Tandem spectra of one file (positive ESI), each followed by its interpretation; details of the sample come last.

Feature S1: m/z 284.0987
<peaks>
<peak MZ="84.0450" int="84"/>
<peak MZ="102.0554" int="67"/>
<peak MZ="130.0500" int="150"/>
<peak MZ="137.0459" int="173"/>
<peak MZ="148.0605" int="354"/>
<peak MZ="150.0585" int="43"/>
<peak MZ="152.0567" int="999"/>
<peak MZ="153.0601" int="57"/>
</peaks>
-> Neutral losses: C5H8O4 to 152.0567. Fragment formulas: 148.0605 C5H10NO4+, 137.0459 C5H5N4O+, 130.0500 C5H8NO3+. Tentatively Guanosine, Nc1nc2c(ncn2C2OC(CO)C(O)C2O)c(=O)[nH]1 (C10H13N5O5, [M+H]+). Retention time: 20 s.
Candidates for C10H13N5O5 [M+H]+, with the chance of each: Guanosine, Nc1nc2c(ncn2C2OC(CO)C(O)C2O)c(=O)[nH]1, p=0.69; something else, p=0.31

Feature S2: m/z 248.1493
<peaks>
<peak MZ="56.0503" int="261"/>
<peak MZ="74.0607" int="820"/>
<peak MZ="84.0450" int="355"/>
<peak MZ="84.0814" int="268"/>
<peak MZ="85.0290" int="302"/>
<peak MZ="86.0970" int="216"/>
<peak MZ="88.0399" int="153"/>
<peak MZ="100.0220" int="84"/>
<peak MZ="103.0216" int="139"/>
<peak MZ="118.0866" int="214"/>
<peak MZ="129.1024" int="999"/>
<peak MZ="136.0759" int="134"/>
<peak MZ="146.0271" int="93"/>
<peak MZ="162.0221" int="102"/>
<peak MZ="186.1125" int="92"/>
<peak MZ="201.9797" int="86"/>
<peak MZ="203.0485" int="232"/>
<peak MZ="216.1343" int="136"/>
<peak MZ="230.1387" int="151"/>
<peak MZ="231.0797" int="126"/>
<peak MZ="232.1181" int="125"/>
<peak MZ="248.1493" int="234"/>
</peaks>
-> Neutral losses: H2O to 230.1387, C6H10O5 to 86.0970. Assigned ions: 85.0290 C4H5O2+, 84.0450 C4H6NO+, 74.0607 C3H8NO+. Composition C11H22NO5+; not identified further. Class: Fatty Acyls. Retention time: 21 s.

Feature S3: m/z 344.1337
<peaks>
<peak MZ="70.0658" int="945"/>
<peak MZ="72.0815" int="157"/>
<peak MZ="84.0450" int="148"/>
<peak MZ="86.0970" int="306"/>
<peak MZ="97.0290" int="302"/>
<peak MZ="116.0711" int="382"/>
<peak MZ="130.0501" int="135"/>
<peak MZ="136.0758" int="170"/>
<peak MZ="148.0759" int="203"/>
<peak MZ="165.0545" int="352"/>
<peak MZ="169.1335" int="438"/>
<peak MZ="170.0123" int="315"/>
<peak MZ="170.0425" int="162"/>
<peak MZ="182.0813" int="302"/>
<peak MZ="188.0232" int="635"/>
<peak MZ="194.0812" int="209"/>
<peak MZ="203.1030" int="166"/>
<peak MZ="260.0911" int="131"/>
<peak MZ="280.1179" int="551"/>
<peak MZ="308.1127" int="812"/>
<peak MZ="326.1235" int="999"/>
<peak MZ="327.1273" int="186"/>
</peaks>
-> Neutral losses: H2O to 326.1235, 2 H2O to 308.1127, CH2O2 + H2O to 280.1179, C6H10O5 to 182.0813. Fragments: 326.1235 C15H20NO7+, 70.0658 C4H8N+. Likely N-Fructosyl tyrosine, O=C(O)C(Cc1ccc(O)cc1)NCC1(O)OC(CO)C(O)C1O or a close isomer (C15H21NO8, [M+H]+). Class: Carboxylic acids and derivatives. Retention time: 21 s.
Candidates for C15H21NO8 [M+H]+, with the chance of each: N-Fructosyl tyrosine, O=C(O)C(Cc1ccc(O)cc1)NCC1(O)OC(CO)C(O)C1O, p=0.23; N-(1-deoxy-fructopyranos-1-yl)-tyrosine betaine, O=C(O)C(Cc1ccc(O)cc1)NCC1(O)OCC(O)C(O)C1O, p=0.08; O=C(O)C(Cc1ccc(O)cc1)NCC(=O)C(O)C(O)C(O)CO, p=0.04; NC(Cc1ccc(O)cc1)C(=O)OCC1(O)OC(CO)C(O)C1O, p=0.03; something else, p=0.62

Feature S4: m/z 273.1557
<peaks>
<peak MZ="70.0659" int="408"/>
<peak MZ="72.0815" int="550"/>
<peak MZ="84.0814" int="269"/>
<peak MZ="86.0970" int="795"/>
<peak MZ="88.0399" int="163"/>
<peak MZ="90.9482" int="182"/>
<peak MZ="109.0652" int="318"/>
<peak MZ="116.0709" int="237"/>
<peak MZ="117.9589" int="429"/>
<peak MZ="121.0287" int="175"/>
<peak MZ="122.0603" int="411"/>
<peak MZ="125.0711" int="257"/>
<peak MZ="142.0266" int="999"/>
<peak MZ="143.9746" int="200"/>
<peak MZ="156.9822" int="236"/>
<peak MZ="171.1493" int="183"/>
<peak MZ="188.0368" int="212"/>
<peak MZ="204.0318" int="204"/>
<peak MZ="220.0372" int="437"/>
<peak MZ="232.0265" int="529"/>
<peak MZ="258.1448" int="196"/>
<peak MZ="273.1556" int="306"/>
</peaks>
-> Ion C11H21N4O4+, likely [M+H]+ of C11H20N4O4; structure open. Class: Carboxylic acids and derivatives. A better scan would help confirm this. Retention time: 22 s.
Candidates for C11H20N4O4 [M+H]+, with the chance of each: CC(=O)CCC(=O)NC(CCCNC(=N)N)C(=O)O (in silico), p=0.11; something else, p=0.89

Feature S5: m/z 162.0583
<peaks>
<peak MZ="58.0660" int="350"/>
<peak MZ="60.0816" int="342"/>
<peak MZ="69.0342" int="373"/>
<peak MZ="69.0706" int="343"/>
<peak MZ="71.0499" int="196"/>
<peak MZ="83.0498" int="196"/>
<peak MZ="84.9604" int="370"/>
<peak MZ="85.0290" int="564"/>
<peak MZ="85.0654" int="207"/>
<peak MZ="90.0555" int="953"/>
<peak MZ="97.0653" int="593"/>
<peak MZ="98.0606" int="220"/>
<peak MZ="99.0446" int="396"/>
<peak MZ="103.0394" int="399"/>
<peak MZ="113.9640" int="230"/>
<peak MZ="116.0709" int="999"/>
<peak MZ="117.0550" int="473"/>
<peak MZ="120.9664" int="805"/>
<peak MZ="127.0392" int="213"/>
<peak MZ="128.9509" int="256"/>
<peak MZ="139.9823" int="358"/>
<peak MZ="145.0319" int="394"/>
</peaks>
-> Neutral losses: NH3 to 145.0319. Fragments: 145.0319 C6H9O2S+, 116.0709 C5H10NO2+, 99.0446 C5H7O2+, 97.0653 C6H9O+, 90.0555 C3H8NO2+, 85.0290 C4H5O2+. Ion C6H12NO2S+, likely [M+H]+ of C6H11NO2S; structure open. Retention time: 25 s.

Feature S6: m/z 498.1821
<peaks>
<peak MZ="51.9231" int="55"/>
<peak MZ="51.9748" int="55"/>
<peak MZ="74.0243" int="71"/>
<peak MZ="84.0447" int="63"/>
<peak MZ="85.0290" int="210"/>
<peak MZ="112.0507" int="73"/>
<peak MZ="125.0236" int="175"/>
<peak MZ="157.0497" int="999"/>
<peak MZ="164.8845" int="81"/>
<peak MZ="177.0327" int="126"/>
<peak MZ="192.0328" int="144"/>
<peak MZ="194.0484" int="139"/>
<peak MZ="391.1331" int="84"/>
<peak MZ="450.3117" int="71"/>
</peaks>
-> Ion C19H32NO14+, likely [M+NH4]+ of C19H28O14; structure open. A better scan would help confirm this. Retention time: 26 s.
Candidates for C19H28O14 [M+NH4]+, with the chance of each: COc1cc(OC2OC(COC3OC(CO)C(O)C(O)C3O)C(O)C(O)C2O)cc(O)c1O (in silico), p=0.08; COc1c(O)cc(OC2OC(COC3OC(CO)C(O)C(O)C3O)C(O)C(O)C2O)cc1O (in silico), p=0.03; something else, p=0.89

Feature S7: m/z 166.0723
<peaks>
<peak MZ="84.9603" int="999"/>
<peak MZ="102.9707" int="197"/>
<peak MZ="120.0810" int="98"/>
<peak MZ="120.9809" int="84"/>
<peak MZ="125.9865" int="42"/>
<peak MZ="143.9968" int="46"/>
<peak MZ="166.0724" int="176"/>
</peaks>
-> Ion formula probably C6H8N5O+. This spectrum alone may not be enough to confirm it. Some main peaks are unassigned, so the spectrum may be mixed. Retention time: 28 s.

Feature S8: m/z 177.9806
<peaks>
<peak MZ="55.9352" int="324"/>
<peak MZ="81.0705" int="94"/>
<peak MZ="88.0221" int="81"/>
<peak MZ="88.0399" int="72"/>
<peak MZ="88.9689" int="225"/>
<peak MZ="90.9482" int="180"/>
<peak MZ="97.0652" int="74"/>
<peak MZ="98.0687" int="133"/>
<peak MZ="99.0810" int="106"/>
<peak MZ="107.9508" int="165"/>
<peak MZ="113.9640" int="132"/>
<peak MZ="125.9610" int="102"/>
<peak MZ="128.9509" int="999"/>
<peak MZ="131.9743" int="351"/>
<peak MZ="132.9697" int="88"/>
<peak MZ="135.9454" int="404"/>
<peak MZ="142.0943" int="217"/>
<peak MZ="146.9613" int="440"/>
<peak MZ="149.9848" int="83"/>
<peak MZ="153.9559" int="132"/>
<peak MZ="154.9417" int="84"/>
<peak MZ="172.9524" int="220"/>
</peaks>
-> Likely inorganic or metal-containing ion. Retention time: 71 s.

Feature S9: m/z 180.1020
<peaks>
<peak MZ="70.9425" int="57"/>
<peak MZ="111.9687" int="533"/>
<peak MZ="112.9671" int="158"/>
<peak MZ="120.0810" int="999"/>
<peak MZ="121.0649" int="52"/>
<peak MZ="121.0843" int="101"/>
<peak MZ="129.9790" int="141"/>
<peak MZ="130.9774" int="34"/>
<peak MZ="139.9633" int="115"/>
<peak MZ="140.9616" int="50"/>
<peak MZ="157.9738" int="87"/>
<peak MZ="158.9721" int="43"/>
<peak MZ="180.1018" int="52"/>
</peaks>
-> Neutral losses: C2H4O2 to 120.0810. Assigned ions: 121.0649 C8H9O+, 120.0810 C8H10N+. Best structure, with high confidence: Methyl l-phenylalaninate, COC(=O)C(N)Cc1ccccc1 (C10H13NO2, [M+H]+). Some main peaks are unassigned, so the spectrum may be mixed. Retention time: 91 s.

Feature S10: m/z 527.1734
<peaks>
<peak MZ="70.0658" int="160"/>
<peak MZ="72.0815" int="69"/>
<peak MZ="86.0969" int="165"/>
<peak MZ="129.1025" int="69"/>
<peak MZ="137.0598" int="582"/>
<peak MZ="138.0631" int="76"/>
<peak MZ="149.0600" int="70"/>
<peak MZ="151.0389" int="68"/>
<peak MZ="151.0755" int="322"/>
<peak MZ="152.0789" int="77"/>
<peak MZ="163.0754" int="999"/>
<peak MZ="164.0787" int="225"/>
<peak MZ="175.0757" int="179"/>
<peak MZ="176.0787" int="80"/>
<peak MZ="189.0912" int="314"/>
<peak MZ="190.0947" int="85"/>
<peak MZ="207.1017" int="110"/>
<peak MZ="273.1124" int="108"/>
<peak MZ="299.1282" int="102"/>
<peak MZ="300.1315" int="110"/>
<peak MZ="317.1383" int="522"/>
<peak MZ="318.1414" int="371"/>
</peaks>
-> Small ions: 151.0389 C8H7O3+, 129.1025 C6H13N2O+, 86.0969 C5H12N+, 72.0815 C4H10N+. No confident formula. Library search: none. Retention time: 155 s.

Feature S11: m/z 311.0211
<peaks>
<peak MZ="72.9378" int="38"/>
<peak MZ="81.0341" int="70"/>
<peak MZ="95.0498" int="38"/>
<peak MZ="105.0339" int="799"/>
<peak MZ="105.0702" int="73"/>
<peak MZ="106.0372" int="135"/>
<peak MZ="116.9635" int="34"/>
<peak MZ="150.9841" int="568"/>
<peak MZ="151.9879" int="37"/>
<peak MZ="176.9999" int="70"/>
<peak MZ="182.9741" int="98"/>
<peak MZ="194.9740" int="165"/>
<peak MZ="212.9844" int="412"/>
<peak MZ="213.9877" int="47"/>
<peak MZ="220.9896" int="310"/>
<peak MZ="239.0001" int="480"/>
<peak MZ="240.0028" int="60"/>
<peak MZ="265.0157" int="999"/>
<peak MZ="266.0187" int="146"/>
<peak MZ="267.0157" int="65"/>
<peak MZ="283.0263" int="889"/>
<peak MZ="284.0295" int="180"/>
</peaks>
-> Neutral losses: CO to 283.0263, CH2O2 to 265.0157. Small ions: 105.0702 C8H9+, 81.0341 C5H5O+. No confident formula. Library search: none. Retention time: 192 s.

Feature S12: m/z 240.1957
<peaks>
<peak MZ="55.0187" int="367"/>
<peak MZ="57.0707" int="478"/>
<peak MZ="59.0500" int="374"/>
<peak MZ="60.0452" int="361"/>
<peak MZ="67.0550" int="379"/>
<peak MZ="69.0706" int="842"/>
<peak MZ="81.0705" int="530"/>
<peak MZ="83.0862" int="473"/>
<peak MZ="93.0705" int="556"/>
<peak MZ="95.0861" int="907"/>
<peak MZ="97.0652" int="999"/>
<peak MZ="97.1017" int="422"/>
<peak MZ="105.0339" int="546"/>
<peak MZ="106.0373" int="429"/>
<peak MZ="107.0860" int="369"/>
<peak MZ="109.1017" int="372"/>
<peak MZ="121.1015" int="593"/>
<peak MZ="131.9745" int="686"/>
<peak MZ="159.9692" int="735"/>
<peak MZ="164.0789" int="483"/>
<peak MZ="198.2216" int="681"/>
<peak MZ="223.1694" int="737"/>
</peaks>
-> Neutral losses: NH3 to 223.1694. Ion formula probably C14H26NO2+. Retention time: 247 s.

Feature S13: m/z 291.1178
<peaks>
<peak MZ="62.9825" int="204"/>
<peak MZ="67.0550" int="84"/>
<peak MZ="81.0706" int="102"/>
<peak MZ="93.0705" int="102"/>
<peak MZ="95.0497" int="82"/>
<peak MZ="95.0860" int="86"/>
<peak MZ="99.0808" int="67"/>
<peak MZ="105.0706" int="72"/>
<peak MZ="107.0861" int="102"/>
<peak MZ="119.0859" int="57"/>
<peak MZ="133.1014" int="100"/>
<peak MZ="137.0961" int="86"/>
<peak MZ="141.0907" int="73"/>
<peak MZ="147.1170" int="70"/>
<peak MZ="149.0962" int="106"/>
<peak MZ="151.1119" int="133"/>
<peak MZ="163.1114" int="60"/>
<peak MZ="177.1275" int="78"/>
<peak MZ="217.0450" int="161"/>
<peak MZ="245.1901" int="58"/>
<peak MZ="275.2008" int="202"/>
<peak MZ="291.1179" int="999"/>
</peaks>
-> Small ions: 151.1119 C10H15O+, 149.0962 C10H13O+, 107.0861 C8H11+, 93.0705 C7H9+, 81.0706 C6H9+. No confident formula. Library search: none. Retention time: 270 s.

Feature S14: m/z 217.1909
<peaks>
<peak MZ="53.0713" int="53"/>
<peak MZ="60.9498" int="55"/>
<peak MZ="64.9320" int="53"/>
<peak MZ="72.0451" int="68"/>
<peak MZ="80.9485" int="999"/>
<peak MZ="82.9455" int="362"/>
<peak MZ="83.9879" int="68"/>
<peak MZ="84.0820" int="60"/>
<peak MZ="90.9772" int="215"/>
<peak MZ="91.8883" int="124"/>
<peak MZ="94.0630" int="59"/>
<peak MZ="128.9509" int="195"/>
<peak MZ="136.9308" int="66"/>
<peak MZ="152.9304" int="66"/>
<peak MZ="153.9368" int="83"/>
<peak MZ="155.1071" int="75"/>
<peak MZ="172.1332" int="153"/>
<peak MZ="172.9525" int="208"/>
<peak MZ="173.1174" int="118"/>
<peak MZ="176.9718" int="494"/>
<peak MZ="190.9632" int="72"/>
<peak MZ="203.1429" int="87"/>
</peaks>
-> Neutral losses: C2H7N to 172.1332. Ion formula probably C11H25N2O2+. This ion alone may not settle the call. Some main peaks are unassigned, so the spectrum may be mixed. Retention time: 292 s.

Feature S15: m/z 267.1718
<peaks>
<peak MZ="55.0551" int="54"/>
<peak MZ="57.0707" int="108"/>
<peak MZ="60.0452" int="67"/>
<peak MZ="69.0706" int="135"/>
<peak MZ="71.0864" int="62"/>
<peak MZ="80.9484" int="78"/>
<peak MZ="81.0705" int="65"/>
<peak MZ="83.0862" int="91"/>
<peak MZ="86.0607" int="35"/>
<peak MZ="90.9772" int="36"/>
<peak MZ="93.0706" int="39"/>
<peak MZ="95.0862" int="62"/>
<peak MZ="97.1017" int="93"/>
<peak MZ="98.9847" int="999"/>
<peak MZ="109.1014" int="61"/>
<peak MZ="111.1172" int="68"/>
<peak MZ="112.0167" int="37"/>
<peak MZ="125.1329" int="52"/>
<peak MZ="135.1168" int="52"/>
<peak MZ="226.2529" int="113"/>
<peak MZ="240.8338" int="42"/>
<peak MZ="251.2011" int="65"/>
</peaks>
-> Fragment formulas: 98.9847 H4O4P+, 69.0706 C5H9+, 57.0707 C4H9+. Ion C12H28O4P+, likely [M+H]+ of C12H27O4P; structure open. Class: Organic phosphoric acids and derivatives. Retention time: 322 s.
Candidates for C12H27O4P [M+H]+, with the chance of each: Tributyl phosphate, CCCCOP(=O)(OCCCC)OCCCC, p=0.09; butyl 2-ethylhexyl hydrogen phosphate, CCCCOP(=O)(O)OCC(CC)CCCC, p=0.06; something else, p=0.85

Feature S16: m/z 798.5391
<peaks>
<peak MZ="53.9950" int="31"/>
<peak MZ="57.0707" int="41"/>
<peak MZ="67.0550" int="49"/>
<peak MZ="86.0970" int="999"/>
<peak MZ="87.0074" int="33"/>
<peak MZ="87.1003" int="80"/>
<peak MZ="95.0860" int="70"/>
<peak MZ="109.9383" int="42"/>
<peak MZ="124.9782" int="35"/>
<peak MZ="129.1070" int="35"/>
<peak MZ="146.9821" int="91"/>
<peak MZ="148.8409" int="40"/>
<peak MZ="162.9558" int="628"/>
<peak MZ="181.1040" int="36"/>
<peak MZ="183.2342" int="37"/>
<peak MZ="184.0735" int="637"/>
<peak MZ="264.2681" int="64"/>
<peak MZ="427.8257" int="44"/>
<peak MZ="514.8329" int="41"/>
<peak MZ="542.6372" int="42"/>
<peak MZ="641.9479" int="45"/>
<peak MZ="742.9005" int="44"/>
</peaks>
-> Small ions: 95.0860 C7H11+, 86.0970 C5H12N+. No confident formula. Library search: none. Retention time: 391 s.

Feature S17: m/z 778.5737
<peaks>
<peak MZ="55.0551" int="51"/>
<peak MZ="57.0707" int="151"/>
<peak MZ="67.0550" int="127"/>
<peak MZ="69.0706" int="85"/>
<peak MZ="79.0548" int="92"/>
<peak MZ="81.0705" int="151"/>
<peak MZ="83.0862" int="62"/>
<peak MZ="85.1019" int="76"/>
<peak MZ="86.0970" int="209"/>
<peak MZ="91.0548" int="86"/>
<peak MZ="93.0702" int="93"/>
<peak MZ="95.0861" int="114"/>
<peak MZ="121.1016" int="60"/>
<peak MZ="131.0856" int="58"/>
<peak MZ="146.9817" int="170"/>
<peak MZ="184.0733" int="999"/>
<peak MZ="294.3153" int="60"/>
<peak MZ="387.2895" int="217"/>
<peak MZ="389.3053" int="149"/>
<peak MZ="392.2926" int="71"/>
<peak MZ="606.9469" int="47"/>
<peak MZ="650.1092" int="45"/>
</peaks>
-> Fragments: 387.2895 C25H39O3+, 184.0733 C5H15NO4P+. Ion formula probably C45H81NO7P+. Retention time: 401 s.

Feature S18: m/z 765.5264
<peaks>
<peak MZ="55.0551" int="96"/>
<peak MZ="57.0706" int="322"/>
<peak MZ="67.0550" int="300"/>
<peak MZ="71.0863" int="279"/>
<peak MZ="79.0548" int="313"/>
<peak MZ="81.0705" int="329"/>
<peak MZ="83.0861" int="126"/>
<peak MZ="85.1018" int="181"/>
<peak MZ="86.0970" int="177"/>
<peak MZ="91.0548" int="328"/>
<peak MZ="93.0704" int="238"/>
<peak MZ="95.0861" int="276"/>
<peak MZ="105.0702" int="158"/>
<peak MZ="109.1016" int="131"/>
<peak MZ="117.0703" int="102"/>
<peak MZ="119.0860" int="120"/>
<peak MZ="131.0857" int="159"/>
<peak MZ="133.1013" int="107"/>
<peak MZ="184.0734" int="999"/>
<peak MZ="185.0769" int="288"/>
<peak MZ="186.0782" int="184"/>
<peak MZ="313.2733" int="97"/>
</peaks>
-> [M+H]+ of PE 38:6, C43H74NO8P. The selected precursor is its M+1 isotope peak. Retention time: 415 s.

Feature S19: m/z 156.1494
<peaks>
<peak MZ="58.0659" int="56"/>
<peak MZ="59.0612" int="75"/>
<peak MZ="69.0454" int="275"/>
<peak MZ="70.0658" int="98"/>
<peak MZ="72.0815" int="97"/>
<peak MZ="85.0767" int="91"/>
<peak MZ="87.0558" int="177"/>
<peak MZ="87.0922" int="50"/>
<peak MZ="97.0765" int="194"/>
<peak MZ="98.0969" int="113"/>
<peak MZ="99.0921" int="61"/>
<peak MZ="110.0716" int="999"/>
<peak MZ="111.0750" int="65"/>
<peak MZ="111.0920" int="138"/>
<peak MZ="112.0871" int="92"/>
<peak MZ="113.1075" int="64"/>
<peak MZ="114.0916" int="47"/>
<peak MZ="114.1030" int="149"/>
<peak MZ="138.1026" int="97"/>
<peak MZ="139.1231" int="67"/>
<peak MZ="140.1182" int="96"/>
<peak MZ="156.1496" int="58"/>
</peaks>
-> Neutral losses: C3H6 to 114.1030, C2H7N to 111.0920, C3H9N to 97.0765. Fragment formulas: 114.1030 C5H12N3+, 111.0920 C6H11N2+, 98.0969 C6H12N+, 97.0765 C5H9N2+, 70.0658 C4H8N+, 69.0454 C3H5N2+. Ion C8H18N3+, likely [M+H]+ of C8H17N3; structure open. Some main peaks are unassigned, so the spectrum may be mixed. Retention time: 461 s.

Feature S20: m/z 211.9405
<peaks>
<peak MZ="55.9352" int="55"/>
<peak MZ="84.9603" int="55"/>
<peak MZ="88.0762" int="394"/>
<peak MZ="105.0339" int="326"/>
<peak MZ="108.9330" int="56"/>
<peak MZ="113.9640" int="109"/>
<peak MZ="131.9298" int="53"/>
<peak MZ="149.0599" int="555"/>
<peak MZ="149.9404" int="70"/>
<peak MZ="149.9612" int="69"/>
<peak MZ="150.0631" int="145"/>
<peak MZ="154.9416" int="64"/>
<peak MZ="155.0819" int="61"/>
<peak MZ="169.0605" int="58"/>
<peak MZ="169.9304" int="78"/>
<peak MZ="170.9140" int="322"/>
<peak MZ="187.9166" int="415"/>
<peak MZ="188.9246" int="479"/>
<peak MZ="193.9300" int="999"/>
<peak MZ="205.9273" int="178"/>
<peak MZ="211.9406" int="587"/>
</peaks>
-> Likely inorganic or metal-containing ion. Retention time: 600 s.

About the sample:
Species: Homo sapiens
Mass spectrometer: Q Exactive
Study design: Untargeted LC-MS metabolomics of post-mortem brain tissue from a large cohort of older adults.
Material: brain tissue
Project: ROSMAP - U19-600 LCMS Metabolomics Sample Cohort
Tags: brain
